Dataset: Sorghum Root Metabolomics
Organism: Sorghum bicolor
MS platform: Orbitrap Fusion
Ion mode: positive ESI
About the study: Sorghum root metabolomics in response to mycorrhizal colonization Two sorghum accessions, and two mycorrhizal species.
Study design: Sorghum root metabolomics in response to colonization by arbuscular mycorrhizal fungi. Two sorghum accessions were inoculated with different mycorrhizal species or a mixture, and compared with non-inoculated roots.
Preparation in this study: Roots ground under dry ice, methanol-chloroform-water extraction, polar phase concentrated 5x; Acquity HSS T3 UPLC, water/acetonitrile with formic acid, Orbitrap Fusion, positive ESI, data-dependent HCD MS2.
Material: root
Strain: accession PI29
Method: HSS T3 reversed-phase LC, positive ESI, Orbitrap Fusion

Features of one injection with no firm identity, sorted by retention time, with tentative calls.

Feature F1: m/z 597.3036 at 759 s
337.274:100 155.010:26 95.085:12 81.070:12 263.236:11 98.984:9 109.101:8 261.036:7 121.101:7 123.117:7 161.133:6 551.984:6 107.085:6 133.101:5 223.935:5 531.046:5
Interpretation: Ion formula C27H50O12P+; adduct and structure open.

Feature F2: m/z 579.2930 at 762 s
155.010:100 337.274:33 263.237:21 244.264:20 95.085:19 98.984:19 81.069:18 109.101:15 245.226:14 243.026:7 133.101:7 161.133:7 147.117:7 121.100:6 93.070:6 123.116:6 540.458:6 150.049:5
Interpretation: Best ion formula, uncertain: C27H48O11P+. Class: Glycerophospholipids. Estimated probability 0.81.
Peaks: 81.069 = C6H9+; 93.070 = C7H9+; 95.085 = C7H11+; 98.984 = H4O4P+; 109.101 = C8H13+; 123.116 = C9H15+; 133.101 = C10H13+; 147.117 = C11H15+; 155.010 = C3H8O5P+; 161.133 = C12H17+; 243.026 = C6H12O8P+; 245.226 = C18H29+

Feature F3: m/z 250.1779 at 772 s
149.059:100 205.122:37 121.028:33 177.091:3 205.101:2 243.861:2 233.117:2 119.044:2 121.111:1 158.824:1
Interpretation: Ion formula C13H25NNaO2+; adduct and structure open. This ion alone may not settle the call. Much of the strong signal is not assigned to this ion.

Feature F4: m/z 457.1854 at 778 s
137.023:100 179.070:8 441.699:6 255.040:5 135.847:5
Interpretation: Best ion formula, uncertain: C25H29O8+. Estimated probability 0.60.
Peaks: 137.023 = C7H5O3+; 179.070 = C10H11O3+

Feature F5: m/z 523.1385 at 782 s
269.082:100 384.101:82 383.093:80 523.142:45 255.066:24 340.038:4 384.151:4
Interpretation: Candidate ion formulas, none certain: C23H27N2O10S+ (100% of fragment height). If right, neutral C23H26N2O10S, [M+H]+. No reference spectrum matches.

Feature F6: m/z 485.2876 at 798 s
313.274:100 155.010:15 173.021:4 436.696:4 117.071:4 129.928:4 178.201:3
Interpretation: Tentatively the lipid LPG 16:0 (C22H45O9P, [M+H]+). Estimated probability 0.68.
Peaks: 155.010 = C3H8O5P+; 173.021 = C3H10O6P+; 313.274 = C19H37O3+ (C3H9O6P lost)

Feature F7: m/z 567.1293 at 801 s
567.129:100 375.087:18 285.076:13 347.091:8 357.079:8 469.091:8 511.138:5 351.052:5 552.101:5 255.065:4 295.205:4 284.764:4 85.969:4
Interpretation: C32H23O10+; most likely C32H22O10 as [M+H]+. No structure assigned.

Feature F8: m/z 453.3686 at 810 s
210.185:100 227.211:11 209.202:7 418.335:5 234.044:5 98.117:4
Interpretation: Best ion formula, uncertain: C26H49N2O4+. Estimated probability 0.85.
Peaks: 210.185 = C13H24NO+; 227.211 = C13H27N2O+
